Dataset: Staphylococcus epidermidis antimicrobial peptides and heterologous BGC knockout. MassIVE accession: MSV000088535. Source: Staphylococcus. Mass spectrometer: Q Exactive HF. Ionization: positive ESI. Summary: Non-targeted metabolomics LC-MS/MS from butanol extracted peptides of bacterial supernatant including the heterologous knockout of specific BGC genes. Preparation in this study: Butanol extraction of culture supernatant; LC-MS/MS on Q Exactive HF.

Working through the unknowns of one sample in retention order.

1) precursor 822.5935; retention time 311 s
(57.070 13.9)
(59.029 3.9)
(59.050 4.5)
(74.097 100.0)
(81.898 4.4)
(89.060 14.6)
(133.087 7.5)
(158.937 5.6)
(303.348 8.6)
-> Low-mass fragments fit 133.087 C6H13O3+, 89.060 C4H9O2+, 74.097 C4H12N+, 57.070 C4H9+. Formula: undetermined. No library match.

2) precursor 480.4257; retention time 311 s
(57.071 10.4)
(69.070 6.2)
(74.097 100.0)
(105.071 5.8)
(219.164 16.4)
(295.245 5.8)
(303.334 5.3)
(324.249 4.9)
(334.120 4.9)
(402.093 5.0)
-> Low-mass fragments fit 74.097 C4H12N+, 69.070 C5H9+. Formula: undetermined. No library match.

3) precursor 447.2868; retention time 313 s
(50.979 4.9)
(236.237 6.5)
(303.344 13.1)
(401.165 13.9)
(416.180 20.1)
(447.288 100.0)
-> Composition C28H40NaO3+; not identified further. Another ion of the same compound would help confirm this.

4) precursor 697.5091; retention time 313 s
(57.034 100.0) C3H5O+
(59.050 36.2) C3H7O+
(81.070 6.9) C6H9+
(89.060 4.5) C4H9O2+
(97.065 3.4)
(99.081 16.7) C6H11O+
(115.075 11.0) C6H11O2+
(117.091 7.0) C6H13O2+
(157.122 14.7) C9H17O2+
(219.165 3.9)
-> Ion formula probably C36H73O12+.
Chance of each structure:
  PPG (12), CC(O)COC(C)COC(C)COC(C)COC(C)COC(C)COC(C)COC(C)COC(C)COC(C)COC(C)COC(C)CO as [M+H-H2O]+ (11%)
  C=CCOCC(C)OCC(C)OCC(C)OCC(C)OCC(C)OCC(C)OCC(C)OCC(C)OCC(C)OCC(C)OCC(C)O as [M+H]+ (in silico) (6%)
  C=CCOC(C)COC(C)COC(C)COC(C)COC(C)COC(C)COC(C)COC(C)COC(C)COC(C)COC(C)CO as [M+H]+ (in silico) (5%)
  C=CCOCC(C)OCC(C)OCC(C)OCC(C)OCC(C)O as [2M+H]+ (5%)
  none of these (73%)

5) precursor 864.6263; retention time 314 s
(71.086 23.9) C5H11+
(73.065 11.0) C4H9O+
(85.102 10.3) C6H13+
(87.045 13.1) C4H7O2+
(89.060 100.0) C4H9O2+
(117.092 12.2) C6H13O2+
(133.086 32.6) C6H13O3+
(177.113 7.8) C8H17O4+
(303.306 11.0) C22H39+
(303.347 10.5)
-> Likely formula C42H86O16 ([M+NH4]+, ion C42H90NO16+). Class: Organooxygen compounds.
Chance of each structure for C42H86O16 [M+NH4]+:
  CCCCCCCCCCCCOCCOCCOCCOCCOCCOCCOCCOCCOCCOCCOCCOCCOCCOCCOCCO (30%)
  none of these (70%)

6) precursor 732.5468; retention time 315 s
(57.071 30.3) C4H9+
(59.050 12.4) C3H7O+
(71.086 28.0) C5H11+
(73.065 9.9) C4H9O+
(85.102 14.7) C6H13+
(87.045 10.2) C4H7O2+
(89.060 100.0) C4H9O2+
(117.091 9.0) C6H13O2+
(133.086 36.8) C6H13O3+
(177.112 7.9) C8H17O4+
-> [M+NH4]+ of C36H74O13; a weak lead is CCCCCCCCCCCCOCCOCCOCCOCCOCCOCCOCCOCCOCCOCCOCCOCCO or something close to it. Class: Organooxygen compounds.
Chance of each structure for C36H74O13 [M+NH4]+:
  CCCCCCCCCCCCOCCOCCOCCOCCOCCOCCOCCOCCOCCOCCOCCOCCO (55%)
  none of these (45%)

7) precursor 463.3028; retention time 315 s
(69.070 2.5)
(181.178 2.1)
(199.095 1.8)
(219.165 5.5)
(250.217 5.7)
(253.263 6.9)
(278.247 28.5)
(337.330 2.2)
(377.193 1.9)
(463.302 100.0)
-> Composition C25H44NaO6+; not identified further. Another ion of the same compound would help confirm this.

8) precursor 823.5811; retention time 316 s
(69.070 24.5) C5H9+
(71.086 25.1) C5H11+
(81.070 32.3) C6H9+
(83.086 17.4) C6H11+
(84.081 25.1) C5H10N+
(85.102 14.6) C6H13+
(95.086 39.1) C7H11+
(97.102 15.0) C7H13+
(109.101 21.2) C8H13+
(523.472 100.0) C33H63O4+
-> [M+H]+ of C42H83N2O11P; a weak lead is CCCCCCCCCCCCCCC(=O)OCC(COP(=O)(O)OCC(O)COC(=O)C(N)CCCCN)OC(=O)CCCCCCCCCCCCCC or something close to it. Class: Glycerophospholipids.
Chance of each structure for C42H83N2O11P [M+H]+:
  CCCCCCCCCCCCCCC(=O)OCC(COP(=O)(O)OCC(O)COC(=O)C(N)CCCCN)OC(=O)CCCCCCCCCCCCCC (29%)
  CC(C)CCCCCCCCCCCC(=O)OCC(COP(=O)(O)OCC(O)COC(=O)C(N)CCCCN)OC(=O)CCCCCCCCCCCC(C)C (in silico) (6%)
  none of these (65%)
